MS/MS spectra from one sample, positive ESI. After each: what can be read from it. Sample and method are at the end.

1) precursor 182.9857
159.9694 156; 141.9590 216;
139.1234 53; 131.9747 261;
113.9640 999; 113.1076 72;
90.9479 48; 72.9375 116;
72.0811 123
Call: Reads as inorganic or metal-containing ion. tR 271 s.

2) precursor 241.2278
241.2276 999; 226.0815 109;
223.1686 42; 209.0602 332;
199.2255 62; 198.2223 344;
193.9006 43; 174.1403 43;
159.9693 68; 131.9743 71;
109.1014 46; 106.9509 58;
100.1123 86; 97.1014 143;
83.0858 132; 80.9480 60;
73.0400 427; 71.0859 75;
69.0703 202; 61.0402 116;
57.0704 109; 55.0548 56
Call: Mass differences fit HNCO to 198.2223. Main product ions: 198.2223 C13H28N+, 97.1014 C7H13+, 83.0858 C6H11+, 73.0400 C2H5N2O+, 69.0703 C5H9+, 57.0704 C4H9+. Likely formula C14H28N2O ([M+H]+, ion C14H29N2O+). tR 274 s.
Chance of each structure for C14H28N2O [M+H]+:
- 8% 5,5-dipentyl-1,3-diazinan-2-one, CCCCCC1(CCCCC)CNC(=O)NC1
- 8% 4-undecylimidazolidin-2-one, CCCCCCCCCCCC1CNC(=O)N1
- 84% none of these

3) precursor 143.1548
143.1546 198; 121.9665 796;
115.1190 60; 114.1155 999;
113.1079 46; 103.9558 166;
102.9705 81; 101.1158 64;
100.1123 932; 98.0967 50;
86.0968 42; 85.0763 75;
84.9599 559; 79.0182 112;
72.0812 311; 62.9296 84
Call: Fragment formulas: 113.1079 C6H13N2+, 100.1123 C6H14N+, 98.0967 C6H12N+, 86.0968 C5H12N+, 85.0763 C4H9N2+, 72.0812 C4H10N+. Likely formula C8H18N2 ([M+H]+, ion C8H19N2+). tR 275 s.

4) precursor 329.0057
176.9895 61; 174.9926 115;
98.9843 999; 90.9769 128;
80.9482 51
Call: Reads as inorganic or metal-containing ion. tR 277 s.

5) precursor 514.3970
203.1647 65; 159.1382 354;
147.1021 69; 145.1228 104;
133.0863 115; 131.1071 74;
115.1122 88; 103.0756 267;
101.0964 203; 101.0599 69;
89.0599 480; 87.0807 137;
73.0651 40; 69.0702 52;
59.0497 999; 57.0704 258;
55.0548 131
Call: Fragments: 159.1382 C9H19O2+, 103.0756 C5H11O2+, 101.0964 C6H13O+, 89.0599 C4H9O2+, 59.0497 C3H7O+, 57.0704 C4H9+. Best ion formula, uncertain: C25H56NO9+. tR 278 s.

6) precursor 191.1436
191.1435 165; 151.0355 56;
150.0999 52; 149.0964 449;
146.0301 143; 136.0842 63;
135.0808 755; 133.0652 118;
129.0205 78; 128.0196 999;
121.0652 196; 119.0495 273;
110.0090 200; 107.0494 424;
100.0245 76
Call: Mass differences fit C3H6 to 149.0964, C4H8 to 135.0808. Best ion formula, uncertain: C13H19O+. This spectrum alone may not be enough to confirm it. tR 281 s.

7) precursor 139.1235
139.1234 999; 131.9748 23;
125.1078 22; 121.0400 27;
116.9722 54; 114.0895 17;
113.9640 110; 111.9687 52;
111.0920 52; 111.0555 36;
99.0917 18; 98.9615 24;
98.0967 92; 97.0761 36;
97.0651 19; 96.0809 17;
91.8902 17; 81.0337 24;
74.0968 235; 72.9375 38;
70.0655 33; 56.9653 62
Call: Mass differences fit C2H4 to 111.0920, C3H6 to 97.0761. Best ion formula, uncertain: C8H15N2+. This spectrum alone may not be enough to confirm it. tR 281 s.

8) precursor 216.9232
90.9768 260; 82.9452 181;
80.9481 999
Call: Probably not a sample metabolite as such: salt cluster ion, C2O2ClF3Na3+. tR 282 s.

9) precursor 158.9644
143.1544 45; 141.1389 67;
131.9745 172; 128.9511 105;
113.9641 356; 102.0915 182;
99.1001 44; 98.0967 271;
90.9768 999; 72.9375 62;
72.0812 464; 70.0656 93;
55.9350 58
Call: Reads as inorganic or metal-containing ion. This scan alone may not settle the call. tR 282 s.

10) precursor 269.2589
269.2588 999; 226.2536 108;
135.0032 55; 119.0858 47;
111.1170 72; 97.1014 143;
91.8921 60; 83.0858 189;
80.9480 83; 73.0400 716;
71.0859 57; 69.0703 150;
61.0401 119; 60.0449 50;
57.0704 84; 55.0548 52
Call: Mass differences fit HNCO to 226.2536. Main product ions: 226.2536 C15H32N+, 97.1014 C7H13+, 83.0858 C6H11+, 73.0400 C2H5N2O+, 69.0703 C5H9+, 57.0704 C4H9+. Likely formula C16H32N2O ([M+H]+, ion C16H33N2O+). tR 283 s.

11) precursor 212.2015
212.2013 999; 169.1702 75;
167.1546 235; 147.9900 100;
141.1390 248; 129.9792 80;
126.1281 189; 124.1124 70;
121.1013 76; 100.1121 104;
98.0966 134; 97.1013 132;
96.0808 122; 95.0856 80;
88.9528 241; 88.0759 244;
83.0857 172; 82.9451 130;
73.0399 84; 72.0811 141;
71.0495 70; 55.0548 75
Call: Peaks explained: 126.1281 C8H16N+, 88.0759 C4H10NO+, 83.0857 C6H11+. Likely formula C13H25NO ([M+H]+, ion C13H26NO+). tR 284 s.
Chance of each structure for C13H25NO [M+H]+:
- 33% N-Ethyl-4-menthane-3-carboxamide, CCNC(=O)C1CC(C)CCC1C(C)C
- 4% N-undec-10-enylacetamide, C=CCCCCCCCCCNC(C)=O
- 63% none of these

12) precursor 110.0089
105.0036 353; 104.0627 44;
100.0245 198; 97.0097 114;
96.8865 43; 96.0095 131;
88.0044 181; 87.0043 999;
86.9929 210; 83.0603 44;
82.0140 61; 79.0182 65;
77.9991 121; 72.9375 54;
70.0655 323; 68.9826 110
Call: Probably not a sample metabolite as such: magnesium adduct ion, MgC3H4NO2+. tR 285 s.

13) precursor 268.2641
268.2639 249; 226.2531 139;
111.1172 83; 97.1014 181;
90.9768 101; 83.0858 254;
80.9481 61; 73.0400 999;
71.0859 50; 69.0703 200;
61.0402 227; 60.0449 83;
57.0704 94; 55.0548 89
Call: Mass differences fit C2H2O to 226.2531. Composition C17H34NO+; not identified further. This scan alone may not settle the call. Some main peaks are unassigned, so the spectrum may be mixed. tR 286 s.

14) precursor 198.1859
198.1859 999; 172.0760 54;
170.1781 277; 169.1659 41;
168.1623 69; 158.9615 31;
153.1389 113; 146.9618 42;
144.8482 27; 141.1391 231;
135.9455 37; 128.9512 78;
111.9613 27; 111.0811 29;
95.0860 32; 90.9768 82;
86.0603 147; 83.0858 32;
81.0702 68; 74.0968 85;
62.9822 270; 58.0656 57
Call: Best ion formula, uncertain: C12H24NO+. This spectrum alone may not be enough to confirm it. tR 287 s.

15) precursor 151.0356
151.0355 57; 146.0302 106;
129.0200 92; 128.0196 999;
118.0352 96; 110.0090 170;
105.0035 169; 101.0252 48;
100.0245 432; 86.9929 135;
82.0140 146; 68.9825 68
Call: Probably not a sample metabolite as such: magnesium adduct ion, MgC5H7N2O2+. tR 288 s.

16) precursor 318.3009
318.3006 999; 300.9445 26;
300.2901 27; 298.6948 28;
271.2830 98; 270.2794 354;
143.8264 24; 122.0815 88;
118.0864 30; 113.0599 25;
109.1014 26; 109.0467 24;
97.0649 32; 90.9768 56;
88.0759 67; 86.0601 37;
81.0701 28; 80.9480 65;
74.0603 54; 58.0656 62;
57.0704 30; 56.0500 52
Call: Fragments: 270.2794 C17H36NO+, 122.0815 C4H12NO3+. [M+H]+ of C18H39NO3; a weak lead is N,N-bis(2-hydroxyethyl)tetradecan-1-amine oxide, CCCCCCCCCCCCCC[N+]([O-])(CCO)CCO or something close to it. Class: Organonitrogen compounds. tR 288 s.
Chance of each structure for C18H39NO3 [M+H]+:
- 67% N,N-bis(2-hydroxyethyl)tetradecan-1-amine oxide, CCCCCCCCCCCCCC[N+]([O-])(CCO)CCO
- 33% none of these

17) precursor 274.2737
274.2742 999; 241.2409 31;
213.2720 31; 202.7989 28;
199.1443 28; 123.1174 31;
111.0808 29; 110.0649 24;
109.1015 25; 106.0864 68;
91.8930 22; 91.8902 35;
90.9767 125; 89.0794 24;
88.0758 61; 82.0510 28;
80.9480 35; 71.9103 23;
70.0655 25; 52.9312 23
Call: Composition C16H36NO2+; not identified further. This scan alone may not settle the call. tR 289 s.

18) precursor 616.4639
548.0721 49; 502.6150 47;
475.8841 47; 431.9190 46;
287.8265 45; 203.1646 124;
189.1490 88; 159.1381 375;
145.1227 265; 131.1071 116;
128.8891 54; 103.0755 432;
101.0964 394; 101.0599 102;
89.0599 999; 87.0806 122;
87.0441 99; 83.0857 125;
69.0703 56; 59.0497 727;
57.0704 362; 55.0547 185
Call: Assigned ions: 103.0755 C5H11O2+, 101.0964 C6H13O+, 89.0599 C4H9O2+, 59.0497 C3H7O+. [M+NH4]+ of C30H62O11; a weak lead is CCCCCCCCCCOCCOCCOCCOCCOCCOCCOCCOCCOCCOCCO or something close to it. Class: Organooxygen compounds. tR 290 s.

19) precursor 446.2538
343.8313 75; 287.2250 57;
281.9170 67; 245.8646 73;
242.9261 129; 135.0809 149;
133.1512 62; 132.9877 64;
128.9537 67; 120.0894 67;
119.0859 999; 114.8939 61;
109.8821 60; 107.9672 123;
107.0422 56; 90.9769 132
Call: Best ion formula, uncertain: C25H36NO6+. This scan alone may not settle the call. tR 290 s.

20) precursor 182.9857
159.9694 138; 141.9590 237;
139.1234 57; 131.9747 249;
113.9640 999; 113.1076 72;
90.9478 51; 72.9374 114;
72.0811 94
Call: Reads as inorganic or metal-containing ion. tR 293 s.

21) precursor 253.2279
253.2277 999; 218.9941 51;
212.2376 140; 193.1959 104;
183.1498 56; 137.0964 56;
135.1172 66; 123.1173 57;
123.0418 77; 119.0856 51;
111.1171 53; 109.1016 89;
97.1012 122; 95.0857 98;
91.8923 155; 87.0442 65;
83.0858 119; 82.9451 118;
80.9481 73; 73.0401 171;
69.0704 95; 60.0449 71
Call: Best ion formula, uncertain: C15H29N2O+. This scan alone may not settle the call. tR 298 s.

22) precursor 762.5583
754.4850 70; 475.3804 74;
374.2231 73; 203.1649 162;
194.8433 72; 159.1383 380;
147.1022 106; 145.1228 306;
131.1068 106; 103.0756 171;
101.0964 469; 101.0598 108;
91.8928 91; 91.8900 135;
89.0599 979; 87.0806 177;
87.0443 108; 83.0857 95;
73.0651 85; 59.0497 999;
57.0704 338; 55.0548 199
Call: Fragments: 159.1383 C9H19O2+, 101.0964 C6H13O+, 89.0599 C4H9O2+, 59.0497 C3H7O+. Best ion formula, uncertain: C37H80NO14+. Class: Organooxygen compounds. tR 298 s.

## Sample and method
Species: Homo sapiens
Instrument: Q Exactive
Study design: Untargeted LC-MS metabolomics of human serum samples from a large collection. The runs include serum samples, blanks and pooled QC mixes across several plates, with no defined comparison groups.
This injection: material: serum
Data set: U19 T1000 Serum Untargeted Metabolomics
